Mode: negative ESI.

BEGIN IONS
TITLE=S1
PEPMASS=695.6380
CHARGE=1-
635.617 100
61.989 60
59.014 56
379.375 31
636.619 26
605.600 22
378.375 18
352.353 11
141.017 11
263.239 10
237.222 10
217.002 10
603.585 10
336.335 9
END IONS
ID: The ion is C43H84NO5-. The selected precursor is its M+1 isotope peak. (p = 0.97). Retention 8.2 min. Collision energy 35.

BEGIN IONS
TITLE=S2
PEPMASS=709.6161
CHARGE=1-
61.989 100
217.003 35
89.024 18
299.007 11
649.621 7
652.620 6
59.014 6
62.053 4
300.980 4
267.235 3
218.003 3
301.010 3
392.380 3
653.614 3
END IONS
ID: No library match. No formula scored well. Low-mass fragments fit 89.024 C3H5O3-, 59.014 C2H3O2-. Retention 8.0 min. Collision energy 35.

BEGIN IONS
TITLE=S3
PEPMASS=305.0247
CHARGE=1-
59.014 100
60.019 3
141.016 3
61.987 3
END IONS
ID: Probably not a sample metabolite as such: salt cluster ion, C8H12O8Na3-. (p = 0.97). Retention 14.5 min. Collision energy 35.

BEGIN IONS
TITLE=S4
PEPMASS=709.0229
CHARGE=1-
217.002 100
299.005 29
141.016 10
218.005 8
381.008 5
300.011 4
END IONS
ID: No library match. Tentative formulas, best first: C19H22N2O25P- 0.09. Retention 11.9 min. Collision energy 35.

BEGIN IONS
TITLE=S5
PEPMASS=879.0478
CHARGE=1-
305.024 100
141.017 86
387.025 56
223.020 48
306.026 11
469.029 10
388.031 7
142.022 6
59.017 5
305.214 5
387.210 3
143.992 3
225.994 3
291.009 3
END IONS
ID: Probably not a sample metabolite as such: salt cluster ion, C22H33O22Na10-. (p = 0.92). Retention 14.4 min. Collision energy 35.

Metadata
Mass spectrometer: Agilent 6530 QTOF
Preparation in this study: Serum extracted with chloroform/methanol/water; aqueous phase for metabolomics, organic phase for lipidomics; reversed-phase C18, Agilent 6530 QTOF, MS-only mode with pooled QC MS/MS.
Run type: pooled QC
Method: lipidomics, negative mode, reversed phase C18, Agilent 6530 QTOF
This injection: sample source: Serum; material: Blood (serum); chromatography: Reversed phase; Agilent ZORBAX Eclipse Plus C18 (50 x 2.1mm,1.8um)
Project: A multi-omic census reveals obesity-associated microRNA miR-let-7 as novel instigator of adipose mitochondrial dysfunction and of intergenerational metabolic decline.
Accession: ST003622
